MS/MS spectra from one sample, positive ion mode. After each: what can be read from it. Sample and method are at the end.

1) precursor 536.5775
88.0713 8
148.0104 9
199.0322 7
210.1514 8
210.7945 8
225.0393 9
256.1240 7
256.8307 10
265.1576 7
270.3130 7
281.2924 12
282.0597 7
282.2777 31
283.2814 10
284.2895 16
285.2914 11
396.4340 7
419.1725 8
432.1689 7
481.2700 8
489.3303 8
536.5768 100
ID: Best ion formula, uncertain: C36H74NO+. Retention 10.5 min.

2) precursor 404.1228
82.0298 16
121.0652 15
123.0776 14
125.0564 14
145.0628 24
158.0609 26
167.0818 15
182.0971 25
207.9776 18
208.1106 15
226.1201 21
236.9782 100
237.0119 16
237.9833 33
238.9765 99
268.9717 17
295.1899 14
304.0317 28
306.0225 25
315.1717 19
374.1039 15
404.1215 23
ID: By mass alone: 82.0298 C4H4NO+. No formula scored well. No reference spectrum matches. Retention 7.0 min.

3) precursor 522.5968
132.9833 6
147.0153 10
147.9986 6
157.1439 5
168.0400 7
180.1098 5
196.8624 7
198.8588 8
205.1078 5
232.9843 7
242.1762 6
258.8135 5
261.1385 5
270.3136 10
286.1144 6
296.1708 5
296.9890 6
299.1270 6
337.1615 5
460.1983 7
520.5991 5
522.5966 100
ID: Best ion formula, uncertain: C36H76N+. Retention 11.0 min.

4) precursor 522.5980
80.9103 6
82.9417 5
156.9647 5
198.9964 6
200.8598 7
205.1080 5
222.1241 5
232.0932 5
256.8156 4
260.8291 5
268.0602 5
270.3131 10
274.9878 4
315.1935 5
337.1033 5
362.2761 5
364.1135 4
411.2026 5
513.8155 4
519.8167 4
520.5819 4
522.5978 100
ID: Best ion formula, uncertain: C36H76N+. Retention 11.2 min.

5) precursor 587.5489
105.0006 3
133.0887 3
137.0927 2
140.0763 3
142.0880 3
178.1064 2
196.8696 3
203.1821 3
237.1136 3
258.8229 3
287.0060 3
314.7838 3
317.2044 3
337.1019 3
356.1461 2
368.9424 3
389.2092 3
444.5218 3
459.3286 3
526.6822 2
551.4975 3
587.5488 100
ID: Best ion formula, uncertain: C36H72N2NaO2+. Another ion of the same compound would help confirm this. Retention 10.6 min.

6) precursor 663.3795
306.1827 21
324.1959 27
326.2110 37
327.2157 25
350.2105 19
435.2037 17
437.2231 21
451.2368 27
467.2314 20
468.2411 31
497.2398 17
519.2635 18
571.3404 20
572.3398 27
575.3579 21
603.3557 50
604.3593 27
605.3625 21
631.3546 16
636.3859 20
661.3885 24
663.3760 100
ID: Neutral losses: CH4O to 631.3546, C2H4O2 to 603.3557. No formula scored well. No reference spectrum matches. Retention 7.7 min.

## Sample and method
Organism: Porites
Instrument: maXis
Study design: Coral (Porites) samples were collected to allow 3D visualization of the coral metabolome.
Material: coral tissue
Data set: 3D Coral Metabolomics
